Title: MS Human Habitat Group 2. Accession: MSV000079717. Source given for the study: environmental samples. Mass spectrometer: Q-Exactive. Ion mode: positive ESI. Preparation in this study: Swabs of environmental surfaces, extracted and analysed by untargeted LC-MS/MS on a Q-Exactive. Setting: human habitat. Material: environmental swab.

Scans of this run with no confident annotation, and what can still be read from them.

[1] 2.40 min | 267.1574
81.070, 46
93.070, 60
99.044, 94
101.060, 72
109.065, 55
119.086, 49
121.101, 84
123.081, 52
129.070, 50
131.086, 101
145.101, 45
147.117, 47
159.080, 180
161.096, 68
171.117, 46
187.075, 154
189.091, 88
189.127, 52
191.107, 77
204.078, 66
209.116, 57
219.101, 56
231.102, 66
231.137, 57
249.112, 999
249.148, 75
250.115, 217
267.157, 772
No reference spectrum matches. No formula scored well. Fragments with one fitting formula: 131.086 C10H11+, 123.081 C8H11O+, 121.101 C9H13+, 109.065 C7H9O+, 101.060 C5H9O2+, 99.044 C5H7O2+.

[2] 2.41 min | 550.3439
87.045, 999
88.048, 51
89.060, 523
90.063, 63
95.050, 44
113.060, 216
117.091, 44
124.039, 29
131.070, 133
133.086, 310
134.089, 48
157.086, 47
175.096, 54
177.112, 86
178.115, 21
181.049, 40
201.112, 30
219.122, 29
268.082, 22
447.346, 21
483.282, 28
Likely formula C23H48O13 ([M+NH4]+, ion C23H52NO13+). Confidence 0.85.
Peak assignments: 87.045: C4H7O2+ | 89.060: C4H9O2+ | 95.050: C6H7O+ | 113.060: C6H9O2+ | 117.091: C6H13O2+ | 131.070: C6H11O3+ | 157.086: C8H13O3+ | 175.096: C8H15O4+ | 181.049: C9H9O4+

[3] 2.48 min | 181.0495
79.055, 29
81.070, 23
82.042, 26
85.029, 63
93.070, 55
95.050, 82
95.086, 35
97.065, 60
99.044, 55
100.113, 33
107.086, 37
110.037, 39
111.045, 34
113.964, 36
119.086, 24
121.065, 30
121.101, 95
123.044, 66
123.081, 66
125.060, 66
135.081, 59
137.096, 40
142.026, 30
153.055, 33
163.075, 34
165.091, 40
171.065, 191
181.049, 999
Composition C9H9O4+; not identified further. May be an in-source fragment.

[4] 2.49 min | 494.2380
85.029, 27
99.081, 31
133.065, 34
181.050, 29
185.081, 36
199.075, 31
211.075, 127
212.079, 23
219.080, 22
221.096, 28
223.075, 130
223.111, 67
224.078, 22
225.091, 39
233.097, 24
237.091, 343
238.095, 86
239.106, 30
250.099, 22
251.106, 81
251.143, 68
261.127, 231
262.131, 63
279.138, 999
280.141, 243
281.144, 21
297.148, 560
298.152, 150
Composition C25H36NO9+; not identified further.

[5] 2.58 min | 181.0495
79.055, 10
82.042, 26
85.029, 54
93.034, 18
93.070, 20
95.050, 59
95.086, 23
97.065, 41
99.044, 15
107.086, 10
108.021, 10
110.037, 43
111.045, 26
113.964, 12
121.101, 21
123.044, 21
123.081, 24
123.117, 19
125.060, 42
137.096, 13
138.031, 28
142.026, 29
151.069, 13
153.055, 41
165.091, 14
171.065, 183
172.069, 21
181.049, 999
Tentatively Syringic acid, COc1cc(C(=O)O)cc(OC)c1O (C9H10O5, [M+H-H2O]+). Confidence 0.57.
Candidates for C9H10O5 [M+H-H2O]+, with the chance of each: Syringic acid, COc1cc(C(=O)O)cc(OC)c1O: 0.57 | 3-Hydroxy-4,5-dimethoxybenzoic acid, COc1cc(C(=O)O)cc(O)c1OC: 0.04 | not listed: 0.39
Peak assignments: 79.055: C6H7+ | 85.029: C4H5O2+ loss of C5H4O2 | 93.034: C6H5O+ loss of C3H4O3 | 93.070: C7H9+ loss of C2O4 | 95.050: C6H7O+ loss of C3H2O3 | 97.065: C6H9O+ loss of C3O3 | 99.044: C5H7O2+ loss of C4H2O2 | 110.037: C6H6O2+• | 111.045: C6H7O2+ loss of C3H2O2 | 123.044: C7H7O2+ loss of C2H2O2 | 125.060: C7H9O2+ loss of C2O2 | 138.031: C7H6O3+• | 142.026: C6H6O4+• | 153.055: C8H9O3+ loss of CO | 181.049: precursor

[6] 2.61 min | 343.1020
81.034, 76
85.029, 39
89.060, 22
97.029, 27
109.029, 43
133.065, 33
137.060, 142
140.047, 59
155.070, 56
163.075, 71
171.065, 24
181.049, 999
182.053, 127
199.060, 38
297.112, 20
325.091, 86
Tentatively COc1cc(C(=O)OCC2OC(O)C(O)C(O)C2O)cc(OC)c1O or a related isomer (C15H20O10, [M+H-H2O]+). Likely class: Tannins. Confidence 0.57.
Candidates for C15H20O10 [M+H-H2O]+, with the chance of each: COc1cc(C(=O)OCC2OC(O)C(O)C(O)C2O)cc(OC)c1O: 0.57 | Benzoic acid + 1O, 2MeO, O-Hex, COc1cc(C(=O)OC2OC(CO)C(O)C(O)C2O)cc(OC)c1O: 0.05 | not listed: 0.38
Peak assignments: 81.034: C5H5O+ | 109.029: C6H5O2+ | 137.060: C8H9O2+ | 155.070: C8H11O3+ | 163.075: C10H11O2+ | 181.049: C9H9O4+ | 325.091: C15H17O8+ loss of H2O

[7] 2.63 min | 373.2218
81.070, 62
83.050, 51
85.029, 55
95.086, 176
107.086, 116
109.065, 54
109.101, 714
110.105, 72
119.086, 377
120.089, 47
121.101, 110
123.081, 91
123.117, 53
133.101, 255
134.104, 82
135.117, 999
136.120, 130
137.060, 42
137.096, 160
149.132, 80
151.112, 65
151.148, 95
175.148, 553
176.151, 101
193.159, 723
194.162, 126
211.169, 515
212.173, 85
Likely formula C19H32O7 ([M+H]+, ion C19H33O7+). Likely class: Fatty Acyls. Confidence 0.98.
Candidates for C19H32O7 [M+H]+, with the chance of each: CC1=CC(=O)CC(C)(C)C1CCC(C)OC1OC(CO)C(O)C(O)C1O: 0.12 | not listed: 0.88
Peak assignments: 81.070: C6H9+ | 83.050: C5H7O+ | 85.029: C4H5O2+ | 95.086: C7H11+ | 107.086: C8H11+ | 109.065: C7H9O+ | 109.101: C8H13+ | 119.086: C9H11+ | 121.101: C9H13+ | 123.081: C8H11O+ | 123.117: C9H15+ | 135.117: C10H15+ | 137.060: C8H9O2+ | 137.096: C9H13O+ | 149.132: C11H17+ | 151.112: C10H15O+ | 151.148: C11H19+ | 175.148: C13H19+ | 193.159: C13H21O+ | 211.169: C13H23O2+

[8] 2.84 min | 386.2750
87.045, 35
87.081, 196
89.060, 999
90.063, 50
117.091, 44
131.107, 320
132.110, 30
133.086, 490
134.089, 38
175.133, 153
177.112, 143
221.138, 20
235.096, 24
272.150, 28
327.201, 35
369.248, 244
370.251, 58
Tentatively CCCOCCOCCOCCOCCOCCOCCOCCO (C17H36O8, [M+NH4]+). Likely class: Organooxygen compounds. Confidence 0.63.
Candidates for C17H36O8 [M+NH4]+, with the chance of each: CCCOCCOCCOCCOCCOCCOCCOCCO: 0.63 | CC(C)OCCOCCOCCOCCOCCOCCOCCO: 0.06 | not listed: 0.31
Peak assignments: 87.081: C5H11O+ | 89.060: C4H9O2+ | 117.091: C6H13O2+ | 131.107: C7H15O2+ | 175.133: C9H19O3+ | 369.248: C17H37O8+ loss of NH3

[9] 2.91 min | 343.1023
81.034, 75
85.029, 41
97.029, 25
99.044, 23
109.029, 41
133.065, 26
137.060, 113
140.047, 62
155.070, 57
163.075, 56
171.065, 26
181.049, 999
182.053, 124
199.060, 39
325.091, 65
Tentatively COc1cc(C(=O)OCC2OC(O)C(O)C(O)C2O)cc(OC)c1O or a related isomer (C15H20O10, [M+H-H2O]+). Likely class: Tannins. Confidence 0.58.
Candidates for C15H20O10 [M+H-H2O]+, with the chance of each: COc1cc(C(=O)OCC2OC(O)C(O)C(O)C2O)cc(OC)c1O: 0.58 | Benzoic acid + 1O, 2MeO, O-Hex, COc1cc(C(=O)OC2OC(CO)C(O)C(O)C2O)cc(OC)c1O: 0.05 | not listed: 0.37
Peak assignments: 81.034: C5H5O+ | 85.029: C4H5O2+ | 109.029: C6H5O2+ | 137.060: C8H9O2+ | 155.070: C8H11O3+ | 163.075: C10H11O2+ | 181.049: C9H9O4+ | 325.091: C15H17O8+ loss of H2O

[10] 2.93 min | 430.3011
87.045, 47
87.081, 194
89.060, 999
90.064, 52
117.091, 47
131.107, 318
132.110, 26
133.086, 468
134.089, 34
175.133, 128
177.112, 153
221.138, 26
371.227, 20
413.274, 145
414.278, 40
Tentatively CCCOCCOCCOCCOCCOCCOCCOCCOCCO (C19H40O9, [M+NH4]+). Likely class: Organooxygen compounds. Confidence 0.55.
Candidates for C19H40O9 [M+NH4]+, with the chance of each: CCCOCCOCCOCCOCCOCCOCCOCCOCCO: 0.55 | CC(C)OCCOCCOCCOCCOCCOCCOCCOCCO: 0.07 | not listed: 0.38
Peak assignments: 87.045: C4H7O2+ | 87.081: C5H11O+ | 89.060: C4H9O2+ | 117.091: C6H13O2+ | 131.107: C7H15O2+ | 175.133: C9H19O3+ | 413.274: C19H41O9+ loss of NH3

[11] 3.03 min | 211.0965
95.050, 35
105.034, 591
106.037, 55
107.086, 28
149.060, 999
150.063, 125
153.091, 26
[M+H]+ of C11H14O4, probably 2-(2-Hydroxyethoxy)ethyl benzoate, O=C(OCCOCCO)c1ccccc1. Likely class: Benzene and substituted derivatives. Confidence 0.76.
Candidates for C11H14O4 [M+H]+, with the chance of each: 2-(2-Hydroxyethoxy)ethyl benzoate, O=C(OCCOCCO)c1ccccc1: 0.76 | not listed: 0.24
Peak assignments: 105.034: C7H5O+ benzoyl | 149.060: C9H9O2+ (*CCOC(=O)c1ccccc1)

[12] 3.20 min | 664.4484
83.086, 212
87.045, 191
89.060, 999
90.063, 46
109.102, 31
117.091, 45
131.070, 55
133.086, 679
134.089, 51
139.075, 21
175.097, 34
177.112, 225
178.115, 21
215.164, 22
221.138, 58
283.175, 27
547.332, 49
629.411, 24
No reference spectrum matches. No formula scored well. Fragments with one fitting formula: 131.070 C6H11O3+, 89.060 C4H9O2+, 87.045 C4H7O2+, 83.086 C6H11+.

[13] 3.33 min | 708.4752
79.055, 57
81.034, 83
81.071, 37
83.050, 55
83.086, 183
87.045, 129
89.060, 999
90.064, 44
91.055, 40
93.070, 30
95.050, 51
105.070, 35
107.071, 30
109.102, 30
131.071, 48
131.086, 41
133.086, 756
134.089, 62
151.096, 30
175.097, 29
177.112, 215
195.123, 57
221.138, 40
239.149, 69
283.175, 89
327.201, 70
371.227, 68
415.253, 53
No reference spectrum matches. No formula scored well. Fragments with one fitting formula: 95.050 C6H7O+, 89.060 C4H9O2+, 87.045 C4H7O2+, 83.086 C6H11+, 83.050 C5H7O+, 81.034 C5H5O+, 79.055 C6H7+.

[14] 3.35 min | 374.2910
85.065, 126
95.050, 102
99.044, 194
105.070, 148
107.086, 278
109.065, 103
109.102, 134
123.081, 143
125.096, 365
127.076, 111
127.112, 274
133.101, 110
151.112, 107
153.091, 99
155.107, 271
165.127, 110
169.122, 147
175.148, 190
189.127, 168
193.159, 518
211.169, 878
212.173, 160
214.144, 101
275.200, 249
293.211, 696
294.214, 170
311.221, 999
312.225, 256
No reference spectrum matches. Tentative formulas, best first: C20H40NO5+, score 0.54. Under C20H40NO5+: main product ions: 311.221 C18H31O4+, 293.211 C18H29O3+, 275.200 C18H27O2+, 214.144 C11H20NO3+, 211.169 C13H23O2+, 193.159 C13H21O+, 189.127 C13H17O+, 175.148 C13H19+, 169.122 C10H17O2+, 165.127 C11H17O+, 155.107 C9H15O2+, 153.091 C9H13O2+, 151.112 C10H15O+, 127.112 C8H15O+, 127.076 C7H11O2+, 125.096 C8H13O+, 123.081 C8H11O+, 109.102 C8H13+, 109.065 C7H9O+, 107.086 C8H11+, 105.070 C8H9+, 99.044 C5H7O2+, 95.050 C6H7O+, 85.065 C5H9O+.

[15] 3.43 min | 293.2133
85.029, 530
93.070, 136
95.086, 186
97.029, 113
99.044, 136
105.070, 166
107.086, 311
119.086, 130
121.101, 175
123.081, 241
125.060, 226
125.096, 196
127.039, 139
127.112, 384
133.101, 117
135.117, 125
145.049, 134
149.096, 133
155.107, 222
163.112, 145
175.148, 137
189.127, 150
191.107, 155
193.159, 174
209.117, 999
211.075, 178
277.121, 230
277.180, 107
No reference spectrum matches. No formula scored well. Fragments with one fitting formula: 107.086 C8H11+, 105.070 C8H9+, 99.044 C5H7O2+, 97.029 C5H5O2+, 95.086 C7H11+, 93.070 C7H9+, 85.029 C4H5O2+.

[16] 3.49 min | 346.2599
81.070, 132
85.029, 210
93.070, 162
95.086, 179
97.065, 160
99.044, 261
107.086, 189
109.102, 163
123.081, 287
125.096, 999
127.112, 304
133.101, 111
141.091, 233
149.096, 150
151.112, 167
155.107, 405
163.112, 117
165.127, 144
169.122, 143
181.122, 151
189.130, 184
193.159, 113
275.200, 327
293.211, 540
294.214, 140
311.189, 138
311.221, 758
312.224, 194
Likely formula C18H32O5 ([M+NH4]+, ion C18H36NO5+). Confidence 0.88.
Peak assignments: 81.070: C6H9+ | 85.029: C4H5O2+ | 93.070: C7H9+ | 95.086: C7H11+ | 97.065: C6H9O+ | 99.044: C5H7O2+ | 107.086: C8H11+ | 109.102: C8H13+ | 123.081: C8H11O+ | 125.096: C8H13O+ | 127.112: C8H15O+ | 141.091: C8H13O2+ | 149.096: C10H13O+ | 151.112: C10H15O+ | 155.107: C9H15O2+ | 163.112: C11H15O+ | 165.127: C11H17O+ | 169.122: C10H17O2+ | 181.122: C11H17O2+ | 275.200: C18H27O2+ loss of H9NO3 | 293.211: C18H29O3+ loss of 2 H2O + NH3 | 311.221: C18H31O4+ loss of H2O + NH3

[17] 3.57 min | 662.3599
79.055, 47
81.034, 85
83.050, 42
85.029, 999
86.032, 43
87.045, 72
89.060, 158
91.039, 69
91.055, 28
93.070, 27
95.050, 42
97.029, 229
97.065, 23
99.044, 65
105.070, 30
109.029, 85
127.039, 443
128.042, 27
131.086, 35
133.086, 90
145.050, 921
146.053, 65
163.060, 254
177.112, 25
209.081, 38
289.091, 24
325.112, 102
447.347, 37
Likely formula C28H52O16 ([M+NH4]+, ion C28H56NO16+). A better scan would help confirm this. Confidence 0.78.
Peak assignments: 79.055: C6H7+ | 81.034: C5H5O+ | 83.050: C5H7O+ | 85.029: C4H5O2+ | 87.045: C4H7O2+ | 89.060: C4H9O2+ | 91.039: C3H7O3+ | 95.050: C6H7O+ | 97.029: C5H5O2+ | 99.044: C5H7O2+ | 109.029: C6H5O2+ | 127.039: C6H7O3+ | 145.050: C6H9O4+ | 163.060: C6H11O5+ | 325.112: C12H21O10+

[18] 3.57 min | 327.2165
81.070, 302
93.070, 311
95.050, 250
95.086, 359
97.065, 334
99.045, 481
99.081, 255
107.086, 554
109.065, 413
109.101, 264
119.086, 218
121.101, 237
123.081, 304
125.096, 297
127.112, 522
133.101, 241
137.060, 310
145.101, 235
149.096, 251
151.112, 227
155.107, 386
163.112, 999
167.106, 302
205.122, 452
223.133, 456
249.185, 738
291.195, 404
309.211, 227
Likely formula C18H30O5 ([M+H]+, ion C18H31O5+). Confidence 0.82.
Peak assignments: 81.070: C6H9+ | 93.070: C7H9+ | 95.050: C6H7O+ | 95.086: C7H11+ | 97.065: C6H9O+ | 99.045: C5H7O2+ | 99.081: C6H11O+ | 107.086: C8H11+ | 109.065: C7H9O+ | 109.101: C8H13+ | 119.086: C9H11+ | 121.101: C9H13+ | 123.081: C8H11O+ | 125.096: C8H13O+ | 127.112: C8H15O+ | 137.060: C8H9O2+ | 145.101: C11H13+ | 149.096: C10H13O+ | 151.112: C10H15O+ | 155.107: C9H15O2+ | 163.112: C11H15O+ | 167.106: C10H15O2+ | 223.133: C13H19O3+ | 249.185: C16H25O2+ loss of C2H6O3 | 291.195: C18H27O3+ loss of 2 H2O

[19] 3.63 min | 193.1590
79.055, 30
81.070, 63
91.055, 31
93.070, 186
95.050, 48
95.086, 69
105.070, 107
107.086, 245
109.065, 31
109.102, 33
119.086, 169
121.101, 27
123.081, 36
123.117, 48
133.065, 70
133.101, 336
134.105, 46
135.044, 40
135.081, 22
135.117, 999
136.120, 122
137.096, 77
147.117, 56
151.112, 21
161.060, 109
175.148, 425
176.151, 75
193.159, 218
Likely formula C13H20O ([M+H]+, ion C13H21O+). Confidence 0.80.
Candidates for C13H20O [M+H]+, with the chance of each: Ionone, CC(=O)C=CC1C(C)=CCCC1(C)C: 0.10 | 1-(3-methyl-6-prop-1-en-2-ylcyclohex-2-en-1-yl)propan-2-one, C=C(C)C1CCC(C)=CC1CC(C)=O: 0.05 | pseudoionone, CC(=O)C=CC=C(C)CCC=C(C)C: 0.04 | not listed: 0.81
Peak assignments: 81.070: C6H9+ | 93.070: C7H9+ | 95.050: C6H7O+ loss of C7H14 | 95.086: C7H11+ loss of C6H10O | 105.070: C8H9+ loss of C5H12O | 107.086: C8H11+ loss of C5H10O | 119.086: C9H11+ loss of C4H10O | 123.117: C9H15+ loss of C4H6O | 135.117: C10H15+ loss of C3H6O | 137.096: C9H13O+ loss of C4H8 | 147.117: C11H15+ loss of C2H6O | 175.148: C13H19+ loss of H2O | 193.159: precursor
